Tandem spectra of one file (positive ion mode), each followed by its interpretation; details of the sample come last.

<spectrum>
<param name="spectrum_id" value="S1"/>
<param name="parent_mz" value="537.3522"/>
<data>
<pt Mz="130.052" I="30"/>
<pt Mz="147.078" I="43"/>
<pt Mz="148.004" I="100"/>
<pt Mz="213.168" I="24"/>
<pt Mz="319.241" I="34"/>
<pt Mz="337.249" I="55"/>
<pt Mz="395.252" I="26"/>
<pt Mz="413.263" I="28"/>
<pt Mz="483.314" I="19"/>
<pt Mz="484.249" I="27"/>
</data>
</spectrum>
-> [M+H]+ of C29H48N2O7; probably Gln-CA, CC(CCC(=O)NC(CCC(N)=O)C(=O)O)C1CCC2C3C(O)CC4CC(O)CCC4(C)C3CC(O)C12C or a near isomer. Likely class: Steroids and steroid derivatives. (p = 0.83). tR 261 s.
Chance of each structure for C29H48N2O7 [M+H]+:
- Gln-CA, CC(CCC(=O)NC(CCC(N)=O)C(=O)O)C1CCC2C3C(O)CC4CC(O)CCC4(C)C3CC(O)C12C: 21%
- none of these: 79%
Annotated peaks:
- 147.078 = C5H11N2O3+
- 319.241 = C19H31N2O2+
- 337.249 = C19H33N2O3+
- 395.252 = C21H35N2O5+
- 413.263 = C21H37N2O6+

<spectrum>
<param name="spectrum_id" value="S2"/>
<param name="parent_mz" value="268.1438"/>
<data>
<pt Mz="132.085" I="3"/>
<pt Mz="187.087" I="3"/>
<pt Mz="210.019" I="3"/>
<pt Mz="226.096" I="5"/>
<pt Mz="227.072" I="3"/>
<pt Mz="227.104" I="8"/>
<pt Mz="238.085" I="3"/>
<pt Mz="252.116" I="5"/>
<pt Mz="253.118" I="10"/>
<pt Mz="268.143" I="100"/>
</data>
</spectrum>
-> Ion formula probably C16H18N3O+. (p = 0.66). tR 153 s.
Chance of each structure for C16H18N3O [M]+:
- [7-(dimethylamino)phenoxazin-3-ylidene]-dimethylazanium, CN(C)c1ccc2nc3ccc(=[N+](C)C)cc-3oc2c1: 13%
- none of these: 87%
Annotated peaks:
- 187.087 = C11H11N2O+ loss of C5H7N
- 226.096 = C13H12N3O+ loss of C3H6
- 252.116 = C15H14N3O+ loss of CH4
- 268.143 = precursor

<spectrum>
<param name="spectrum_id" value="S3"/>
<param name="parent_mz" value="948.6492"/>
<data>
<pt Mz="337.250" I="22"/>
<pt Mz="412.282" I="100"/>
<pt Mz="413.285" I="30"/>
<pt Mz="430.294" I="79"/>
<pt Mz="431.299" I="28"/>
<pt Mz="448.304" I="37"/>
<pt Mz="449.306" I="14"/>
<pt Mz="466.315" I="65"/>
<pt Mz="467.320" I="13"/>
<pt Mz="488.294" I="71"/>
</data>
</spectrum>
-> Ion formula probably C52H90N3O12+. Another ion of the same compound would help confirm this. (p = 0.63). tR 279 s.

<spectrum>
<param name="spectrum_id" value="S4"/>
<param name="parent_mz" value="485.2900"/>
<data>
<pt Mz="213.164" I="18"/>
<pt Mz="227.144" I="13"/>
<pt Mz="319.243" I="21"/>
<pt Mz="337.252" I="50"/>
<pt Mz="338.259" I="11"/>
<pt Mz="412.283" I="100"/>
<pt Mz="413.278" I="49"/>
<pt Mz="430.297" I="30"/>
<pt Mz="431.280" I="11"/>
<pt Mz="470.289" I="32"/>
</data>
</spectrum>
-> Ion formula probably C26H45O6S+. A better scan would help confirm this. (p = 0.75). tR 276 s.
Annotated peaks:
- 213.164 = C16H21+
- 337.252 = C24H33O+

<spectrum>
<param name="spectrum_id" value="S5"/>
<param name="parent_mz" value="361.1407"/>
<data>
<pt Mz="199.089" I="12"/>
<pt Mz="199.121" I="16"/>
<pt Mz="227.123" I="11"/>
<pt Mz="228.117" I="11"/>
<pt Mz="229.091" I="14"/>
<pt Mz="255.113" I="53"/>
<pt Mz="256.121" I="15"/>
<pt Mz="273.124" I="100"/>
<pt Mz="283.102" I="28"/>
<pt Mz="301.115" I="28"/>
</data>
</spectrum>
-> Ion C18H21N2O6+, likely [M+H]+ of C18H20N2O6; structure open. A better scan would help confirm this. (p = 0.76). tR 212 s.
Annotated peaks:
- 199.089 = C12H11N2O+
- 199.121 = C13H15N2+
- 255.113 = C15H15N2O2+
- 273.124 = C15H17N2O3+ loss of C3H4O3
- 301.115 = C16H17N2O4+ loss of C2H4O2

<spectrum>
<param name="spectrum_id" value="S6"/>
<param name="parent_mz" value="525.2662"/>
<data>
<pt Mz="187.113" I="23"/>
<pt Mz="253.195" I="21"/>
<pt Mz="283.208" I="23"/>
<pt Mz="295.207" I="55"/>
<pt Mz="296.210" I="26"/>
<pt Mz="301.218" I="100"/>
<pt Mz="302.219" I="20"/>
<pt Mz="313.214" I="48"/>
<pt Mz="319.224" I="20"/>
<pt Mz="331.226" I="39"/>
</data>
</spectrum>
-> Ion C27H41O10+, likely [M+H]+ of C27H40O10; structure open. (p = 0.75). tR 234 s.
Chance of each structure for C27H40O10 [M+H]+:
- CC12CC(=O)C3C(CCC4CC(O)CCC43C)C1CCC2C(=O)COC1OC(C(=O)O)C(O)C(O)C1O: 8%
- CC12CC(=O)C3C(CCC4CC(OC5OC(C(=O)O)C(O)C(O)C5O)CCC43C)C1CCC2C(=O)CO: 7%
- CC12CCC(=O)CC1CCC1C2CCC2(C)C1CCC2(O)C(=O)COC1OC(C(=O)O)C(O)C(O)C1O (in silico): 3%
- none of these: 82%
Annotated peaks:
- 187.113 = C13H15O+
- 253.195 = C19H25+
- 283.208 = C20H27O+
- 295.207 = C21H27O+
- 301.218 = C20H29O2+
- 313.214 = C21H29O2+
- 319.224 = C20H31O3+
- 331.226 = C21H31O3+

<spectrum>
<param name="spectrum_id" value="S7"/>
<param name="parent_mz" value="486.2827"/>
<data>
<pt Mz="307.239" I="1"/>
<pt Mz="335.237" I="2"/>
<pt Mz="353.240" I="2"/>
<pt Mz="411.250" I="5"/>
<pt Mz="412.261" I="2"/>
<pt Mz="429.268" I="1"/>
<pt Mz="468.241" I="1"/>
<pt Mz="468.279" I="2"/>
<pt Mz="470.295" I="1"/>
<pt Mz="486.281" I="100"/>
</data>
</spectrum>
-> Ion formula probably C26H41NNaO6+. A better scan would help confirm this. (p = 0.73). tR 257 s.
Annotated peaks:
- 411.250 = C24H36NaO4+ loss of C2H5NO2
- 429.268 = C26H37O5+ loss of H4NNaO
- 486.281 = precursor

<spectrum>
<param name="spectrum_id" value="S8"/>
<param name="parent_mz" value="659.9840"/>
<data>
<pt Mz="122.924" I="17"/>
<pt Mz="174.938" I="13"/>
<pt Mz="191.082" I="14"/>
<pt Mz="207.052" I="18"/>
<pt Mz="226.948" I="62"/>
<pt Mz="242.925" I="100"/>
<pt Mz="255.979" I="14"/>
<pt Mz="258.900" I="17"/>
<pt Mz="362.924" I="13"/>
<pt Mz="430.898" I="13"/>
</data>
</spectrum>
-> Reads as inorganic or metal-containing ion. A better scan would help confirm this. (p = 0.74). tR 14 s.

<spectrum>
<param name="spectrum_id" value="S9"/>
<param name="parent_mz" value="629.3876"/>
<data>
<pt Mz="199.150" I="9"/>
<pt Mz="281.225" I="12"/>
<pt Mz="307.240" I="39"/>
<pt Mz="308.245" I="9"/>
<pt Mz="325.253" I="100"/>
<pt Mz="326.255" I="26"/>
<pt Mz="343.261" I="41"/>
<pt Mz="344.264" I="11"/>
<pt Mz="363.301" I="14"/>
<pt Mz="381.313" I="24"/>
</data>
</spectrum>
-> Ion formula probably C33H57O11+. A better scan would help confirm this. (p = 0.83). tR 280 s.
Annotated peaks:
- 199.150 = C15H19+
- 281.225 = C21H29+
- 307.240 = C23H31+
- 325.253 = C23H33O+
- 343.261 = C23H35O2+

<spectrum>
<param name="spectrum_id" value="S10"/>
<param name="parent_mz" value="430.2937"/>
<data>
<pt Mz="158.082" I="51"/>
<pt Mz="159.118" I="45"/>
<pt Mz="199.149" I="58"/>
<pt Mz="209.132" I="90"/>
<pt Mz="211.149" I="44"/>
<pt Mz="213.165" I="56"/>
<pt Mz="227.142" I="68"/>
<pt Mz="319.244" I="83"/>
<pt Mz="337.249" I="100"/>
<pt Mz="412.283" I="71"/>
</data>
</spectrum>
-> Composition C26H40NO4+; not identified further. Likely class: Steroids and steroid derivatives. (p = 1.00). tR 275 s.
Annotated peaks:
- 158.082 = C7H12NO3+
- 159.118 = C12H15+
- 199.149 = C15H19+
- 209.132 = C16H17+
- 211.149 = C16H19+
- 213.165 = C16H21+
- 227.142 = C16H19O+
- 319.244 = C24H31+
- 412.283 = C26H38NO3+ loss of H2O

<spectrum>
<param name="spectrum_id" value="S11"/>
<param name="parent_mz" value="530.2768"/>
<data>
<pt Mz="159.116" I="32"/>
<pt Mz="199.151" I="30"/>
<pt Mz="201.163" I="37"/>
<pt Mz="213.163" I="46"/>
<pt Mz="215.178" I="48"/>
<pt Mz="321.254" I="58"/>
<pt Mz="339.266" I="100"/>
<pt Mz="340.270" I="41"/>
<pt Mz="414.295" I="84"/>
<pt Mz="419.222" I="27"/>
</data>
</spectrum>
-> [M+H]+ of C26H43NO8S; best candidate, uncertain: glycodeoxycholic acid 3-sulfate, CC(CCC(=O)NCC(=O)O)C1CCC2C3CCC4CC(OS(=O)(=O)O)CCC4(C)C3CC(O)C12C. Likely class: Steroids and steroid derivatives. (p = 0.54). tR 264 s.
Chance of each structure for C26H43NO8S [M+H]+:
- glycodeoxycholic acid 3-sulfate, CC(CCC(=O)NCC(=O)O)C1CCC2C3CCC4CC(OS(=O)(=O)O)CCC4(C)C3CC(O)C12C: 54%
- CC(CCC(=O)NCC(=O)O)C1CCC2C3C(O)CC4CC(OS(=O)(=O)O)CCC4(C)C3CCC12C: 9%
- glycochenodeoxycholic acid 7-sulfate, CC(CCC(=O)NCC(=O)O)C1CCC2C3C(OS(=O)(=O)O)CC4CC(O)CCC4(C)C3CCC12C: 5%
- none of these: 32%
Annotated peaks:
- 159.116 = C12H15+
- 199.151 = C12H23S+
- 201.163 = C15H21+
- 213.163 = C16H21+
- 215.178 = C16H23+
- 339.266 = C24H35O+
- 419.222 = C24H35O4S+

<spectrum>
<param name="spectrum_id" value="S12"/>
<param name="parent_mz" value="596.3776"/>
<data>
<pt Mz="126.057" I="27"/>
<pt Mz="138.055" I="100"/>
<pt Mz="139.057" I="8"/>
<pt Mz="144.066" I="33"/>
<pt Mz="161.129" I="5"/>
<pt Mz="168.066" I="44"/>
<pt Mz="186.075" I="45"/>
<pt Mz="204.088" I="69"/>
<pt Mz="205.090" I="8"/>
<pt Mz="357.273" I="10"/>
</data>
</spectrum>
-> Tentatively CC(=O)NC1C(OC2CC3C4CCC(C(C)CCC(=O)O)C4(C)CCC3C3(C)CCC(O)CC23)OC(CO)C(O)C1O or a related isomer (C32H53NO9, [M+H]+). Likely class: Steroids and steroid derivatives. (p = 0.52). tR 265 s.
Chance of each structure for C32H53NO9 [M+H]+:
- CC(=O)NC1C(OC2CC3C4CCC(C(C)CCC(=O)O)C4(C)CCC3C3(C)CCC(O)CC23)OC(CO)C(O)C1O: 11%
- CC(=O)NC1C(OC2CCC3(C)C(C2)CC(O)C2C3CCC3(C)C(C(C)CCC(=O)O)CCC23)OC(CO)C(O)C1O: 8%
- CC(=O)NC1C(OC2CC3CC(O)CCC3(C)C3CCC4(C)C(C(C)CCC(=O)O)CCC4C23)OC(CO)C(O)C1O: 5%
- CC(=O)NC1C(OC2CCC3(C)C(CCC4C3CC(O)C3(C)C(C(C)CCC(=O)O)CCC43)C2)OC(CO)C(O)C1O: 5%
- CC(=O)NC1C(OC2CCC3(C)C(C2)C(O)CC2C4CCC(C(C)CCC(=O)O)C4(C)CCC23)OC(CO)C(O)C1O: 4%
- none of these: 67%
Annotated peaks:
- 126.057 = C6H8NO2+
- 138.055 = C7H8NO2+
- 144.066 = C6H10NO3+
- 168.066 = C8H10NO3+
- 186.075 = C8H12NO4+
- 204.088 = C8H14NO5+

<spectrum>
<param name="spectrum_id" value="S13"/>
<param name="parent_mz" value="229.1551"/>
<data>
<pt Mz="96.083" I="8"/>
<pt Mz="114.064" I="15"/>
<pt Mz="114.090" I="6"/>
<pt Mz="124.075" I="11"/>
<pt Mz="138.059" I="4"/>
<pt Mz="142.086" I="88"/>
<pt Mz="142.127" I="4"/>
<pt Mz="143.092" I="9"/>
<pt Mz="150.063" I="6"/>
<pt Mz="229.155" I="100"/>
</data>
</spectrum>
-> [M]+ of C11H21N2O3; best candidate, uncertain: Tmap, CC(C(=O)N1CCCC1C(=O)[O-])[N+](C)(C)C. A better scan would help confirm this. (p = 0.63). tR 25 s.
Chance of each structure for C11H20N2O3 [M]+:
- Tmap, CC(C(=O)N1CCCC1C(=O)[O-])[N+](C)(C)C: 63%
- none of these: 37%
Annotated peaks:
- 114.090 = C6H12NO+
- 124.075 = C7H10NO+
- 142.086 = C7H12NO2+ loss of C4H9NO
- 229.155 = precursor

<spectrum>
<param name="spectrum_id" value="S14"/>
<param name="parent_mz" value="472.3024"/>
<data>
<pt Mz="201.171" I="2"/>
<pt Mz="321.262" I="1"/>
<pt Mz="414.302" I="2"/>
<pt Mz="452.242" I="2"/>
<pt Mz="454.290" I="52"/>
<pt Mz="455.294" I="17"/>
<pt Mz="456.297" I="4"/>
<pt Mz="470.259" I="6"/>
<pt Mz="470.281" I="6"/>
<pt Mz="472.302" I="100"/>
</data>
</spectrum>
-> Ion formula probably C26H43NNaO5+. (p = 0.56). tR 286 s.
Chance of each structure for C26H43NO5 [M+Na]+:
- glycodeoxycholic acid, CC(CCC(=O)NCC(=O)O)C1CCC2C3CCC4CC(O)CCC4(C)C3CC(O)C12C: 30%
- none of these: 70%
Annotated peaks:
- 454.290 = C26H41NNaO4+ loss of H2O
- 472.302 = precursor

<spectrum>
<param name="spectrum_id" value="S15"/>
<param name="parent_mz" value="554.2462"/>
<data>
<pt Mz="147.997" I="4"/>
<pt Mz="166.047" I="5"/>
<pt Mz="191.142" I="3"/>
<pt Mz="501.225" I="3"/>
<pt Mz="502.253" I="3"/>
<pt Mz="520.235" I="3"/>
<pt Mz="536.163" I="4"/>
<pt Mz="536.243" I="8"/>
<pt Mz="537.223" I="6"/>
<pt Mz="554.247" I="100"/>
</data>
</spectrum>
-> Ion formula probably C29H36N3O8+. A better scan would help confirm this. (p = 0.73). tR 261 s.
Annotated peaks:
- 501.225 = C26H33N2O8+ loss of C3H3N
- 536.243 = C29H34N3O7+ loss of H2O
- 537.223 = C29H33N2O8+ loss of NH3
- 554.247 = precursor

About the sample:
Source given for the study: animalia
MS platform: maXis
Preparation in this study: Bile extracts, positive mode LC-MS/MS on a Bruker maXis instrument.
Method: positive mode LC-MS/MS, maXis
Material: bile
Project: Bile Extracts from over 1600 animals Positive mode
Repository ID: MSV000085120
